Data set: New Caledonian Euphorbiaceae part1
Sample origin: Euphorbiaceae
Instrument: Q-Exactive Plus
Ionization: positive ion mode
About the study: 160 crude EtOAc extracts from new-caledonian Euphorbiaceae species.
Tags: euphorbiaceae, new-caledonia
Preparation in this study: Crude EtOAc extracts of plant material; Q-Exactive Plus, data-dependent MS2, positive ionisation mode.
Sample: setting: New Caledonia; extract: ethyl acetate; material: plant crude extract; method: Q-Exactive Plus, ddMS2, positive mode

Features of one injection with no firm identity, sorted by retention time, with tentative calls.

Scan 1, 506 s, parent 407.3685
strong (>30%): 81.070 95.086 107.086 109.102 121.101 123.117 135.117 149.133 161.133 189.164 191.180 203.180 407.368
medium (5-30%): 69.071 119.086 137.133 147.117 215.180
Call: Small ions: 161.133 C12H17+, 149.133 C11H17+, 147.117 C11H15+, 137.133 C10H17+, 123.117 C9H15+, 119.086 C9H11+, 109.102 C8H13+, 107.086 C8H11+, 95.086 C7H11+, 81.070 C6H9+.

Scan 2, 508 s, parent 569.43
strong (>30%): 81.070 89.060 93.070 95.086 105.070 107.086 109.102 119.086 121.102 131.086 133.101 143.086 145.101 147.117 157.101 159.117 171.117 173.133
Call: Small ions: 173.133 C13H17+, 171.117 C13H15+, 159.117 C12H15+, 157.101 C12H13+, 147.117 C11H15+, 143.086 C11H11+, 131.086 C10H11+, 119.086 C9H11+, 109.102 C8H13+, 107.086 C8H11+, 105.070 C8H9+, 95.086 C7H11+, 93.070 C7H9+, 89.060 C4H9O2+, 81.070 C6H9+.

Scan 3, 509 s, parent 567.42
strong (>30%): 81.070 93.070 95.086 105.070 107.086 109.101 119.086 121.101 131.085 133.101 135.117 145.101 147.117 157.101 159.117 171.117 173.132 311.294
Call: Small ions: 173.132 C13H17+, 171.117 C13H15+, 159.117 C12H15+, 157.101 C12H13+, 147.117 C11H15+, 131.085 C10H11+, 119.086 C9H11+, 109.101 C8H13+, 107.086 C8H11+, 105.070 C8H9+, 95.086 C7H11+, 93.070 C7H9+, 81.070 C6H9+.

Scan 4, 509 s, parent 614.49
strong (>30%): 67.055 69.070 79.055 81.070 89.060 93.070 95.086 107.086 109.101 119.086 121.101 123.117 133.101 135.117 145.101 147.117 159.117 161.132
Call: Small ions: 161.132 C12H17+, 159.117 C12H15+, 147.117 C11H15+, 123.117 C9H15+, 119.086 C9H11+, 109.101 C8H13+, 107.086 C8H11+, 95.086 C7H11+, 93.070 C7H9+, 89.060 C4H9O2+, 81.070 C6H9+, 79.055 C6H7+, 69.070 C5H9+, 67.055 C5H7+.

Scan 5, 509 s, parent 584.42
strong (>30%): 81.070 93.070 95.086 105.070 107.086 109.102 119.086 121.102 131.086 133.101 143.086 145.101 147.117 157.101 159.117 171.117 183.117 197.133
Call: Small ions: 171.117 C13H15+, 159.117 C12H15+, 157.101 C12H13+, 147.117 C11H15+, 143.086 C11H11+, 131.086 C10H11+, 119.086 C9H11+, 109.102 C8H13+, 107.086 C8H11+, 105.070 C8H9+, 95.086 C7H11+, 93.070 C7H9+, 81.070 C6H9+.

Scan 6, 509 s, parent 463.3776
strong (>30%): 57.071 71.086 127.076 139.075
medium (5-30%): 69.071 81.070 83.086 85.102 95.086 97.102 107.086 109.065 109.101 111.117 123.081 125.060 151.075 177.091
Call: Small ions: 127.076 C7H11O2+, 125.060 C7H9O2+, 123.081 C8H11O+, 111.117 C8H15+, 109.101 C8H13+, 109.065 C7H9O+, 107.086 C8H11+, 97.102 C7H13+, 95.086 C7H11+, 85.102 C6H13+, 83.086 C6H11+, 81.070 C6H9+, 71.086 C5H11+.

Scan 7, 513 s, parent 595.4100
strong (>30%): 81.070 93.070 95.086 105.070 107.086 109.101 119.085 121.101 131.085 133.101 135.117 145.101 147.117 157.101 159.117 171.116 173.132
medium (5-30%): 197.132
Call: Small ions: 159.117 C12H15+, 147.117 C11H15+, 131.085 C10H11+, 119.085 C9H11+, 109.101 C8H13+, 107.086 C8H11+, 105.070 C8H9+, 95.086 C7H11+, 93.070 C7H9+, 81.070 C6H9+.

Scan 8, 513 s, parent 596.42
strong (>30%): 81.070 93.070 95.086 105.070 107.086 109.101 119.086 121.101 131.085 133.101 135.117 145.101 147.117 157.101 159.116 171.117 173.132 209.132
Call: Small ions: 171.117 C13H15+, 157.101 C12H13+, 147.117 C11H15+, 131.085 C10H11+, 119.086 C9H11+, 109.101 C8H13+, 107.086 C8H11+, 105.070 C8H9+, 95.086 C7H11+, 93.070 C7H9+, 81.070 C6H9+.

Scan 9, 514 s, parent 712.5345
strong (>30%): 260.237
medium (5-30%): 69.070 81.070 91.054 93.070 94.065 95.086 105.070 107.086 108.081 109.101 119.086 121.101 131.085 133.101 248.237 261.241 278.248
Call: Small ions: 131.085 C10H11+, 119.086 C9H11+, 109.101 C8H13+, 108.081 C7H10N+, 107.086 C8H11+, 105.070 C8H9+, 95.086 C7H11+, 94.065 C6H8N+, 93.070 C7H9+, 91.054 C7H7+, 81.070 C6H9+, 69.070 C5H9+.

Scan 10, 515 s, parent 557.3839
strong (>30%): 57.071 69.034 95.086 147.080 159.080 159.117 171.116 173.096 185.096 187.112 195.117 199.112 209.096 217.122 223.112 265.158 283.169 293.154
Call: Small ions: 159.117 C12H15+, 147.080 C10H11O+, 95.086 C7H11+, 69.034 C4H5O+.

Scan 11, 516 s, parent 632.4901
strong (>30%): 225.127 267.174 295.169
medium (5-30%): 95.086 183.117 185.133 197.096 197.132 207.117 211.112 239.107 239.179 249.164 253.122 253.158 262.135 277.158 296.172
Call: Small ions: 95.086 C7H11+.

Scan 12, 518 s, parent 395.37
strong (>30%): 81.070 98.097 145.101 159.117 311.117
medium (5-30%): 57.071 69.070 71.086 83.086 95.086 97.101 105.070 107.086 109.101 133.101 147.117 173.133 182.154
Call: Small ions: 173.133 C13H17+, 159.117 C12H15+, 147.117 C11H15+, 109.101 C8H13+, 107.086 C8H11+, 105.070 C8H9+, 98.097 C6H12N+, 97.101 C7H13+, 95.086 C7H11+, 83.086 C6H11+, 81.070 C6H9+, 71.086 C5H11+, 69.070 C5H9+.

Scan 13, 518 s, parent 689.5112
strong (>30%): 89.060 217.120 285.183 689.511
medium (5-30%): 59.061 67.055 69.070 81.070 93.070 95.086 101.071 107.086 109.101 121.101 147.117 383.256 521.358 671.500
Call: Small ions: 147.117 C11H15+, 109.101 C8H13+, 107.086 C8H11+, 101.071 C4H9N2O+, 95.086 C7H11+, 93.070 C7H9+, 89.060 C4H9O2+, 81.070 C6H9+, 69.070 C5H9+, 67.055 C5H7+, 59.061 C2H7N2+.

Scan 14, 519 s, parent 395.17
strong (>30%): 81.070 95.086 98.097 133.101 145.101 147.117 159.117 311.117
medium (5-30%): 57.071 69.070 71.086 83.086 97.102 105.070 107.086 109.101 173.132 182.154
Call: Small ions: 173.132 C13H17+, 159.117 C12H15+, 147.117 C11H15+, 109.101 C8H13+, 107.086 C8H11+, 105.070 C8H9+, 98.097 C6H12N+, 97.102 C7H13+, 95.086 C7H11+, 83.086 C6H11+, 81.070 C6H9+, 71.086 C5H11+, 69.070 C5H9+.

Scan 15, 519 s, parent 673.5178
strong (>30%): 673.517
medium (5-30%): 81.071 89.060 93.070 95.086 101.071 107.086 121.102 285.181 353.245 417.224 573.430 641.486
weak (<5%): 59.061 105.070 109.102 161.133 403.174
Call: Small ions: 161.133 C12H17+, 109.102 C8H13+, 107.086 C8H11+, 105.070 C8H9+, 101.071 C4H9N2O+, 95.086 C7H11+, 93.070 C7H9+, 89.060 C4H9O2+, 59.061 C2H7N2+.
